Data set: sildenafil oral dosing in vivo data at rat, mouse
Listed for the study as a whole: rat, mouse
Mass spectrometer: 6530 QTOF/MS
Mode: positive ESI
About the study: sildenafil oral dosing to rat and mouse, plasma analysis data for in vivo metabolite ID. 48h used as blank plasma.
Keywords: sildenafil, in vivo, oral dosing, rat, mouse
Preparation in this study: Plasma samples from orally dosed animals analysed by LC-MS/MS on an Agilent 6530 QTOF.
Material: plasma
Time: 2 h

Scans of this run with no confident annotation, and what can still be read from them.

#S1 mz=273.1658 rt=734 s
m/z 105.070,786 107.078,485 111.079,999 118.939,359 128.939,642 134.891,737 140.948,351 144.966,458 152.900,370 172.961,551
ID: Low-mass fragments fit 105.070 C8H9+. No confident formula. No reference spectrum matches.

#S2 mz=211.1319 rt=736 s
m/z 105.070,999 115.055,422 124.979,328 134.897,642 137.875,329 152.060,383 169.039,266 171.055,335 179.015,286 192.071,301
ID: Low-mass fragments fit 105.070 C8H9+. No confident formula. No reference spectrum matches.

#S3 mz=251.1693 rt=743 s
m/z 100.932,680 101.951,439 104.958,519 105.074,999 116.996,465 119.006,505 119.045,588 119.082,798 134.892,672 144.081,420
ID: No confident formula. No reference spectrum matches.

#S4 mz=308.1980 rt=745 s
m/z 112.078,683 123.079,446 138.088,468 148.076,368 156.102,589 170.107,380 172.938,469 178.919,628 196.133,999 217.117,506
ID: Best ion formula, uncertain: C16H26N3O3+. Some main peaks are unassigned, so the spectrum may be mixed.

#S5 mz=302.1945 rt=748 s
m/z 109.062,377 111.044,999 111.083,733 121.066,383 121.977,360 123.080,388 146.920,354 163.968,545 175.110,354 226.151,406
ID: No confident formula. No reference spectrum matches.

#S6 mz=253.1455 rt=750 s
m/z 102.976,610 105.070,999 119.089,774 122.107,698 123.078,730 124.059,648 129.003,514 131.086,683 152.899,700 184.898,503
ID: Low-mass fragments fit 131.086 C10H11+, 105.070 C8H9+. No confident formula. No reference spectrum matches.

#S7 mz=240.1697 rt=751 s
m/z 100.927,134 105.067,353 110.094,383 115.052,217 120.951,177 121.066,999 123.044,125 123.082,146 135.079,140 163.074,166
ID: No confident formula. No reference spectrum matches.

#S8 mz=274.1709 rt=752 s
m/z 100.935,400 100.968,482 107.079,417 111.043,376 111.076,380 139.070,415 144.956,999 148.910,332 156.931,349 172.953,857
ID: No confident formula. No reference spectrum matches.

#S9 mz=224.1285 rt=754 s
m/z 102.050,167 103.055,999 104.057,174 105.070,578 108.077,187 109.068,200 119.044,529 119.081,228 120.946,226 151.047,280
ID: Composition C12H18NO3+; not identified further. Some main peaks are unassigned, so the spectrum may be mixed.

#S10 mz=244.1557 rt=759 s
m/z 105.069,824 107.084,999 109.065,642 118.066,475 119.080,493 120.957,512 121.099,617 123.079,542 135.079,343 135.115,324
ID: No confident formula. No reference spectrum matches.

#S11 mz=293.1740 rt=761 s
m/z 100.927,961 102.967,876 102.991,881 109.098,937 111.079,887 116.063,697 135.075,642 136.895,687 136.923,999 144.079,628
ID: No confident formula. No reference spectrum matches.

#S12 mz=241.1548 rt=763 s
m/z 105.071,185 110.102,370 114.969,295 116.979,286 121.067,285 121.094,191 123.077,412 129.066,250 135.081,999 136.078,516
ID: Best ion formula, uncertain: C12H21N2O3+. Some main peaks are unassigned, so the spectrum may be mixed.

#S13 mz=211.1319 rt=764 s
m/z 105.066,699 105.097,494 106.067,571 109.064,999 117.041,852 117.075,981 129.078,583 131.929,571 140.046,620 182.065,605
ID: Possibly a dimer of the ion at 106.067. No confident formula. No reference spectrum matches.

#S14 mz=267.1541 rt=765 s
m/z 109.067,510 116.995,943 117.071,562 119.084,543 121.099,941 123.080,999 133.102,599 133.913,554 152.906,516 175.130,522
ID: Low-mass fragments fit 133.102 C10H13+, 117.071 C9H9+. No confident formula. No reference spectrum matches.

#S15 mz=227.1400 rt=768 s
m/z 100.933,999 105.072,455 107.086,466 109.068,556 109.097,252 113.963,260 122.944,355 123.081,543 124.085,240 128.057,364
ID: Best ion formula, uncertain: C11H19N2O3+. This spectrum alone may not be enough to confirm it. Some main peaks are unassigned, so the spectrum may be mixed.

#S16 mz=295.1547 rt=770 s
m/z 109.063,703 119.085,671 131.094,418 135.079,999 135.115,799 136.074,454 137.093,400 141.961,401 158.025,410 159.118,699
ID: Low-mass fragments fit 159.118 C12H15+, 119.085 C9H11+. No confident formula. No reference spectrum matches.

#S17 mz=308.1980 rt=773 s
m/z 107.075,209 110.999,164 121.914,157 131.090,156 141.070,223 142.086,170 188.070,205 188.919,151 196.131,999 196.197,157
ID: Best ion formula, uncertain: C16H26N3O3+. Some main peaks are unassigned, so the spectrum may be mixed.

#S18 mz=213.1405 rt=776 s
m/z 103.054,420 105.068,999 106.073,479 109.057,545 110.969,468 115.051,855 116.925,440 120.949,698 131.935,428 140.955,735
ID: Best ion formula, uncertain: C14H17N2+. This spectrum alone may not be enough to confirm it. Some main peaks are unassigned, so the spectrum may be mixed.

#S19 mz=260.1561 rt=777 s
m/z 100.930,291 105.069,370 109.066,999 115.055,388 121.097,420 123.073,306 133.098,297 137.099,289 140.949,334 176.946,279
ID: No confident formula. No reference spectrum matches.

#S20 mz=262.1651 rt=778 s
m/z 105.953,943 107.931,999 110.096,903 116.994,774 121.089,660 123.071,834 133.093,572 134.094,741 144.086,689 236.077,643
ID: Low-mass fragments fit 110.096 C7H12N+. No confident formula. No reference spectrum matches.

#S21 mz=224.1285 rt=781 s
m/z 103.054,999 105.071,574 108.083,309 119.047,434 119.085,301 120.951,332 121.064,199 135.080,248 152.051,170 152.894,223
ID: Composition C12H18NO3+; not identified further.

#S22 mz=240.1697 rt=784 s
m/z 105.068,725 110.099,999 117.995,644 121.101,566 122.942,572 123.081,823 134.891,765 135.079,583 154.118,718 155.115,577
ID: Low-mass fragments fit 121.101 C9H13+. No confident formula. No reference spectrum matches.

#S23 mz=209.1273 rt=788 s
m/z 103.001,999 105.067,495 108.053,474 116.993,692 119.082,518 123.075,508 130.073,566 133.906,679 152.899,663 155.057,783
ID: No confident formula. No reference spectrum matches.

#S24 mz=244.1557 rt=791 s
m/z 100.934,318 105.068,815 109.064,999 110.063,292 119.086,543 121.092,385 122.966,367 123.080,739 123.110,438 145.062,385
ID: Best ion formula, uncertain: C12H22NO4+. Some main peaks are unassigned, so the spectrum may be mixed.

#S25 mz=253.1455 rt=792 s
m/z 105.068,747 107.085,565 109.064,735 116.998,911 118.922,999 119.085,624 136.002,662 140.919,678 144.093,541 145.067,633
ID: Low-mass fragments fit 119.085 C9H11+, 107.085 C8H11+. No confident formula. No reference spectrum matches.

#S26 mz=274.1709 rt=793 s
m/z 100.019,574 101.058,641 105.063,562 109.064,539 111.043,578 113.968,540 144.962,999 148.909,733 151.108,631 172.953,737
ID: No confident formula. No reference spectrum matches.

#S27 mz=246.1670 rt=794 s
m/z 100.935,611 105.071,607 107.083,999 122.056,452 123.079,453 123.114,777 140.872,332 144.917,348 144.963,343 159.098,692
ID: No confident formula. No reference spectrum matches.

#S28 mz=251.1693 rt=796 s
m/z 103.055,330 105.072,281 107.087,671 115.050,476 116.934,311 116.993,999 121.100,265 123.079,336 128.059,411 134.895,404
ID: No confident formula. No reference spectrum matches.

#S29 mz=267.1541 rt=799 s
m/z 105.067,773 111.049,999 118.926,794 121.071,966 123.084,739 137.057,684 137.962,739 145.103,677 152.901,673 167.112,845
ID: No confident formula. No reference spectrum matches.

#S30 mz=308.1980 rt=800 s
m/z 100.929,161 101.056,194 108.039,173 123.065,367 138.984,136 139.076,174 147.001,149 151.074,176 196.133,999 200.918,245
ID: Best ion formula, uncertain: C16H26N3O3+.
